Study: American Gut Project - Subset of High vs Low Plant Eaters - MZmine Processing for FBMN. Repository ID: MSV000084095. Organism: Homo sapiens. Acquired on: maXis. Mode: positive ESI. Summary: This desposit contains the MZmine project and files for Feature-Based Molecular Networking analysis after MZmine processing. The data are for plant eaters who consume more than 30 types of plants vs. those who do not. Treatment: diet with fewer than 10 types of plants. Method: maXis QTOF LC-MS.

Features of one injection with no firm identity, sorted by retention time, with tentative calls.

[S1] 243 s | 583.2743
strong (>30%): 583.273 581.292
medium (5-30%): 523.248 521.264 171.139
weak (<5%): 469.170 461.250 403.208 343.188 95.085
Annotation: Fragments with one fitting formula: 95.085 C7H11+. No formula scored well. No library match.

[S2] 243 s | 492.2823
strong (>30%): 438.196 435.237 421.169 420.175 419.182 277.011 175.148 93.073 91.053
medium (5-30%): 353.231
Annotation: Best ion formula, uncertain: C23H42NO10+. This scan alone may not settle the call. Much of the strong signal is not assigned to this ion.

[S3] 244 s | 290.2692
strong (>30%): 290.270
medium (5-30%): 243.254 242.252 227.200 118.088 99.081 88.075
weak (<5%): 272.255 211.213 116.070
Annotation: Best ion formula, uncertain: C16H36NO3+.

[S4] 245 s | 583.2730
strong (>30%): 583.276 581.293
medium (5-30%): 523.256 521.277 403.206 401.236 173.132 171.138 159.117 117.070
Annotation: Fragments with one fitting formula: 173.132 C13H17+, 171.138 C10H19O2+, 159.117 C12H15+, 117.070 C9H9+. No formula scored well. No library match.

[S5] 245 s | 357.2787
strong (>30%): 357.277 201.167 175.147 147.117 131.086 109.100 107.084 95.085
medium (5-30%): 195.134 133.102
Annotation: Fragments with one fitting formula: 147.117 C11H15+, 133.102 C10H13+, 131.086 C10H11+, 95.085 C7H11+. Formula candidates: C24H37O2+ (34% of fragment height). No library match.

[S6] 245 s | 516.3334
strong (>30%): 516.332 [C30H46NO6+ precursor] 470.327 [C29H44NO4+]
medium (5-30%): 498.320 [C30H44NO5+] 471.332 454.329 [C29H44NO3+] 453.325 452.318 409.323 173.132 [C13H17+] 89.062
Annotation: Best ion formula, uncertain: C30H46NO6+. (p = 0.59)

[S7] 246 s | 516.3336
strong (>30%): 516.329 [C30H46NO6+ precursor] 470.325 [C29H44NO4+] 452.316 [C29H42NO3+]
medium (5-30%): 498.324 471.331 453.318 340.272 145.101 [C11H13+] 129.071 121.065 [C8H9O+]
Annotation: Best ion formula, uncertain: C30H46NO6+. (p = 0.57)

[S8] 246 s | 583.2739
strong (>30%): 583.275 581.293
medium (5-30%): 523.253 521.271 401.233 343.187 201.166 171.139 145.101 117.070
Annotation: Mass differences fit C2H4O2 to 523.253. Fragments with one fitting formula: 145.101 C11H13+, 117.070 C9H9+. No formula scored well. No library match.

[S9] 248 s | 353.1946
strong (>30%): 353.194 [C17H30NaO6+ precursor]
medium (5-30%): 351.212 294.177 293.172 [C15H26NaO4+] 291.192 [C16H28NaO3+] 233.156
weak (<5%): 293.205 151.151 133.100 81.070 [C6H9+]
Annotation: Best ion formula, uncertain: C17H30NaO6+. This scan alone may not settle the call. (p = 0.78)

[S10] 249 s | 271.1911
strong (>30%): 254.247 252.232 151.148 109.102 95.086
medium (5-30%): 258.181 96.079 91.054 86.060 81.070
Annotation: Ion formula C15H27O4+; adduct and structure open. This scan alone may not settle the call.

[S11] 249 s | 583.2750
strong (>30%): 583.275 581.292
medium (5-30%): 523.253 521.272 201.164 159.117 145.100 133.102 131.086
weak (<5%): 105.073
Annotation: Mass differences fit C2H4O2 to 523.253. Fragments with one fitting formula: 159.117 C12H15+, 145.100 C11H13+, 133.102 C10H13+, 131.086 C10H11+. No formula scored well. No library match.

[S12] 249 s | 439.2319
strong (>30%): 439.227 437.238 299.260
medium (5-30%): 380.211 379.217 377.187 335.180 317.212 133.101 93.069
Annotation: Best ion formula, uncertain: C21H36NaO8+. This scan alone may not settle the call.

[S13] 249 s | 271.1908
strong (>30%): 254.249 151.147 [C11H19+] 95.085 [C7H11+]
medium (5-30%): 252.231 211.179 152.150 151.118 109.100 [C8H13+] 81.067 79.054 [C6H7+]
Annotation: Ion formula C15H27O4+; adduct and structure open. This scan alone may not settle the call. (p = 0.92).
Structure candidates for C15H26O4 [M+H]+, most likely first: CC(=O)OCCC1C(C)(C)CCCC1(C)OC(C)=O 13%; methyl 2-acetyloxy-1-hexylcyclopentane-1-carboxylate, CCCCCCC1(C(=O)OC)CCCC1OC(C)=O 4%; 4,4-dimethyl-2-octyl-5-oxooxolane-3-carboxylic acid, CCCCCCCCC1OC(=O)C(C)(C)C1C(=O)O 3%; something else 80%

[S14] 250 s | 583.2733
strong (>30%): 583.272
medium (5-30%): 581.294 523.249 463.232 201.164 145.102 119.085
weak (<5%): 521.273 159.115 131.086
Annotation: Mass differences fit C2H4O2 to 523.249. Fragments with one fitting formula: 145.102 C11H13+, 131.086 C10H11+, 119.085 C9H11+. No formula scored well. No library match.

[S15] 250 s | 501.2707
strong (>30%): 201.164 [C15H21+]
medium (5-30%): 498.239 202.168 159.119 145.101 [C11H13+] 131.087 119.087 117.070 [C9H9+] 107.087 95.086 [C7H11+]
Annotation: Ion C25H41O10+, likely [M+H]+ of C25H40O10; structure open. (p = 0.79)

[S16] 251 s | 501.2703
strong (>30%): 201.164 [C15H21+]
medium (5-30%): 202.169 173.134 159.119 145.101 [C11H13+] 131.086 [C10H11+] 119.086 [C9H11+] 117.068 105.070 [C8H9+] 95.085 [C7H11+]
Annotation: Ion C25H41O10+, likely [M+H]+ of C25H40O10; structure open. (p = 0.79)

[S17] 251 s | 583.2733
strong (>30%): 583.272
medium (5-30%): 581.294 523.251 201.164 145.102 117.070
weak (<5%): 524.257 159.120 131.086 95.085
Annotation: Mass differences fit C2H4O2 to 523.251. Fragments with one fitting formula: 145.102 C11H13+, 117.070 C9H9+, 95.085 C7H11+. No formula scored well. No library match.

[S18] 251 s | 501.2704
strong (>30%): 201.164 [C15H21+]
medium (5-30%): 202.168 159.117 [C12H15+] 145.102 [C11H13+] 131.085 [C10H11+] 119.086 [C9H11+] 117.070 [C9H9+] 107.085 [C8H11+] 95.086 [C7H11+] 81.069 [C6H9+]
Annotation: Ion C25H41O10+, likely [M+H]+ of C25H40O10; structure open. (p = 0.80)

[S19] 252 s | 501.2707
strong (>30%): 201.163 [C15H21+]
medium (5-30%): 202.167 159.118 145.102 131.085 [C10H11+] 119.086 [C9H11+] 117.070 [C9H9+] 107.086 [C8H11+] 105.070 [C8H9+] 95.085 [C7H11+]
Annotation: Ion C25H41O10+, likely [M+H]+ of C25H40O10; structure open. (p = 0.79)

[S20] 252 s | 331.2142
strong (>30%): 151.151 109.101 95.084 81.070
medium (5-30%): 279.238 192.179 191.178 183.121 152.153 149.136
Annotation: Mass differences fit C6H12O6 to 151.151. Fragments with one fitting formula: 109.101 C8H13+, 81.070 C6H9+. No formula scored well. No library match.

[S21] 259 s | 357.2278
strong (>30%): 177.165 135.116 [C10H15+] 121.101 [C9H13+] 107.085 [C8H11+] 95.086 [C7H11+] 93.070 [C7H9+] 81.069 [C6H9+]
medium (5-30%): 149.132 [C11H17+] 109.099 79.054 [C6H7+]
Annotation: Ion C19H33O6+, likely [M+H]+ of C19H32O6; structure open. (p = 0.96)

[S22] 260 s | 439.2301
strong (>30%): 439.231 [C21H36NaO8+ precursor]
medium (5-30%): 437.252 379.209 [C19H32NaO6+] 319.192 [C19H27O4+] 299.259 [C18H35O3+] 199.169 [C12H23O2+] 89.059 [C4H9O2+]
weak (<5%): 200.171 133.085 [C6H13O3+] 109.101 [C8H13+]
Annotation: Ion C21H36NaO8+, likely [M+Na]+ of C21H36O8; structure open. (p = 0.88).
Structure candidates for C21H36O8 [M+Na]+, most likely first: [(2S,3S,4R)-2,3,4-triacetyloxytridecyl] acetate, CCCCCCCCCC(OC(C)=O)C(OC(C)=O)C(COC(C)=O)OC(C)=O 16%; [7-acetyloxy-4,4-bis(3-acetyloxypropyl)heptyl] acetate, CC(=O)OCCCC(CCCOC(C)=O)(CCCOC(C)=O)CCCOC(C)=O 9%; something else 75%

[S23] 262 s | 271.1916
strong (>30%): 151.149 [C11H19+] 95.085 [C7H11+] 81.068
medium (5-30%): 254.249 211.172 210.197 163.147 109.100 [C8H13+]
weak (<5%): 149.128 96.090
Annotation: Ion formula C15H27O4+; adduct and structure open. This scan alone may not settle the call. (p = 0.94)

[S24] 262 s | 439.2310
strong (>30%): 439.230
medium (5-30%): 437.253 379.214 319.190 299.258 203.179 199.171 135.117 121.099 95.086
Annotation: Best ion formula, uncertain: C21H36NaO8+. This scan alone may not settle the call.

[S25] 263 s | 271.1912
strong (>30%): 151.148 [C11H19+] 109.101 [C8H13+] 95.085 [C7H11+]
medium (5-30%): 96.087 81.070 [C6H9+]
weak (<5%): 210.194 152.154 121.106 110.105 85.105
Annotation: Ion C15H27O4+, likely [M+H]+ of C15H26O4; structure open. (p = 0.86)

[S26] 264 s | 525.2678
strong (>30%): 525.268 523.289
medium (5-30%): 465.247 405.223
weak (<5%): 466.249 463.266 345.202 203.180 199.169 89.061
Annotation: Best ion formula, uncertain: C25H42NaO10+. Another ion of the same compound would help confirm this.

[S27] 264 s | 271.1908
strong (>30%): 151.148 [C11H19+] 95.086 [C7H11+]
medium (5-30%): 233.192 192.181 169.154 135.116 [C10H15+] 125.094 109.102 [C8H13+] 93.070 [C7H9+] 81.070 [C6H9+]
Annotation: Ion C15H27O4+, likely [M+H]+ of C15H26O4; structure open. (p = 0.89).
Structure candidates for C15H26O4 [M+H]+, most likely first: [(Z)-2-acetyloxyundec-5-enyl] acetate, CCCCCC=CCCC(COC(C)=O)OC(C)=O 8%; CC(=O)OCCC1C(C)(C)CCCC1(C)OC(C)=O 4%; CCCCCC=CCC(CCOC(C)=O)OC(C)=O (in silico) 3%; something else 85%

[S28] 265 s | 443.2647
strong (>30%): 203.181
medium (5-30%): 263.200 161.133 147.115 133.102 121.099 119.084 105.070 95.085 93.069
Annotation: Best ion formula, uncertain: C23H39O8+. This scan alone may not settle the call.

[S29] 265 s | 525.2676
strong (>30%): 525.267 [C25H42NaO10+ precursor]
medium (5-30%): 523.287 465.245 [C23H38NaO8+]
weak (<5%): 466.252 463.269 405.223 [C21H34NaO6+] 345.204 [C19H30NaO4+] 203.180 [C15H23+] 199.169 [C12H23O2+] 147.116 [C11H15+]
Annotation: Ion C25H42NaO10+, likely [M+Na]+ of C25H42O10; structure open. Another ion of the same compound would help confirm this. (p = 0.73)

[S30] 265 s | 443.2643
strong (>30%): 203.179 [C15H23+] 147.117 [C11H15+] 133.100 [C10H13+] 121.099 109.101 [C8H13+]
medium (5-30%): 161.133 [C12H17+] 145.103 119.085 [C9H11+] 91.052 79.053
Annotation: Ion C23H39O8+, likely [M+H]+ of C23H38O8; structure open. (p = 0.88)
